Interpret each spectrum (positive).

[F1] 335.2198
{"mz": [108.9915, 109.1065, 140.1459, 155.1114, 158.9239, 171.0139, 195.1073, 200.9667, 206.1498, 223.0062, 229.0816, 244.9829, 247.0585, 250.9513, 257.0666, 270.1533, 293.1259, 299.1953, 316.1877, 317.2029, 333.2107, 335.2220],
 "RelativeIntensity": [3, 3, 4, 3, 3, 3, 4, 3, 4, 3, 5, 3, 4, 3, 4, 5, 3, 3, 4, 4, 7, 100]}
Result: Tentative composition C18H32NaO4+. Elutes at 4.7 min.

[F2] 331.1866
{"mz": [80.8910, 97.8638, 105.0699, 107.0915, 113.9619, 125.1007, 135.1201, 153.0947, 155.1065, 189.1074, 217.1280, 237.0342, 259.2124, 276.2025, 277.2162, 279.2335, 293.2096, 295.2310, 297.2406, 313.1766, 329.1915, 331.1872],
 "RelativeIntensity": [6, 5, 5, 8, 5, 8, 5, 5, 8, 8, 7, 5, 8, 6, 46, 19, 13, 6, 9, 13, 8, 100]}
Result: Neutral losses: H2O to 313.1766. Fragments with one fitting formula: 105.0699 C8H9+. Elutes at 4.7 min.

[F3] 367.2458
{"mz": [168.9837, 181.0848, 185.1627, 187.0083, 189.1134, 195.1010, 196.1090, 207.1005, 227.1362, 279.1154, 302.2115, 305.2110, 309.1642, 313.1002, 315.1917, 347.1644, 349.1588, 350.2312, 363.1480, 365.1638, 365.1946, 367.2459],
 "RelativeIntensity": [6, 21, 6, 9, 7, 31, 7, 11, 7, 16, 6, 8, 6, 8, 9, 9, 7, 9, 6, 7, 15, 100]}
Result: Tentative composition C19H36NaO5+. The call may need more than this one scan. Elutes at 4.8 min.

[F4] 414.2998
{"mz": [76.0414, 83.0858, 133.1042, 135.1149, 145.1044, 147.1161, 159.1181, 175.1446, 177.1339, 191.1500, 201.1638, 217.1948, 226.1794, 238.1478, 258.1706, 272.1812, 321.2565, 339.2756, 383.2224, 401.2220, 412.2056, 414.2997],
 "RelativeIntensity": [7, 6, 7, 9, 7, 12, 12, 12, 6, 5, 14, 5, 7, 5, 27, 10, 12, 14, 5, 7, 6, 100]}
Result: Composition C26H40NO3+; not identified further. Possibly formed in the source. Elutes at 4.9 min.

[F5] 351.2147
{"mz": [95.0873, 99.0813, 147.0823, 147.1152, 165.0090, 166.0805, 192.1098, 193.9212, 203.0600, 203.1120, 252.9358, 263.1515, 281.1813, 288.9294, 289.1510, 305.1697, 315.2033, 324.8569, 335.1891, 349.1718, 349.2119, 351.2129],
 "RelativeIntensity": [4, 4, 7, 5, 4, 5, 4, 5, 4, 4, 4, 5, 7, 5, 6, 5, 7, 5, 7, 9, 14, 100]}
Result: Tentative composition C18H32NaO5+. The call may need more than this one scan. Elutes at 5.0 min.

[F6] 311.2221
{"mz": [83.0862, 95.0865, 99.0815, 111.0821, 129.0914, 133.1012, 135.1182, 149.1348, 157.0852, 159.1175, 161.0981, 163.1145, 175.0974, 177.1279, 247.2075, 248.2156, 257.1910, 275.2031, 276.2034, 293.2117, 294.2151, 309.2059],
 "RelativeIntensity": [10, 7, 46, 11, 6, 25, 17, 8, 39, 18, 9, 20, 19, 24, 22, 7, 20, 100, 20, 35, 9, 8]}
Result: Composition C18H31O4+; not identified further. Elutes at 5.1 min.
Fragment ions: 83.0862 C6H11+; 95.0865 C7H11+; 99.0815 C6H11O+; 129.0914 C7H13O2+; 133.1012 C10H13+; 157.0852 C8H13O3+; 159.1175 C12H15+; 175.0974 C8H15O4+; 177.1279 C12H17O+; 247.2075 C17H27O+ (loss of CH2O2 + H2O); 257.1910 C18H25O+ (loss of 3 H2O); 293.2117 C18H29O3+ (loss of H2O)

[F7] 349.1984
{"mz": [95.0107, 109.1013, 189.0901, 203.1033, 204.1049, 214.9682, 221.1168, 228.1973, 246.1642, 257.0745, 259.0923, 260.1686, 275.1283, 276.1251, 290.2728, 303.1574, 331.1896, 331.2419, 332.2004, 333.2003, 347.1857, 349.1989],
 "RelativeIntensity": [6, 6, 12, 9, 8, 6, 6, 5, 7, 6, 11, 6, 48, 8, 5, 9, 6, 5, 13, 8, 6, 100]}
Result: Tentative composition C18H30NaO5+. This ion alone may not settle the call. Elutes at 5.2 min.

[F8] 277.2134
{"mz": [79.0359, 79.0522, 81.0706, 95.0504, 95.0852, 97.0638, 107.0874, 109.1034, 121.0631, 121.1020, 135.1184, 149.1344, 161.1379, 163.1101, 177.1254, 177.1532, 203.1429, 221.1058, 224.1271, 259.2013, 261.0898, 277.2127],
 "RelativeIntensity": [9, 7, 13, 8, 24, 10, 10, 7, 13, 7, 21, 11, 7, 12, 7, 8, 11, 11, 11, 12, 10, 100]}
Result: Tentative composition C16H30NaO2+. This ion alone may not settle the call. Elutes at 5.2 min.

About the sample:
Sample origin: Homo sapiens
Mass spectrometer: maXis
Preparation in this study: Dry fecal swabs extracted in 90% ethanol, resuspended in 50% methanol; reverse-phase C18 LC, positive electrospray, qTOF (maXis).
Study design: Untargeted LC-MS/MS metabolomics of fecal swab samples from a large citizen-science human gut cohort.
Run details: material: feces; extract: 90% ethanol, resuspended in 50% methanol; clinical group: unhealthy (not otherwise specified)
Project: AmericanGut3K dataset
Keywords: Fecal
MassIVE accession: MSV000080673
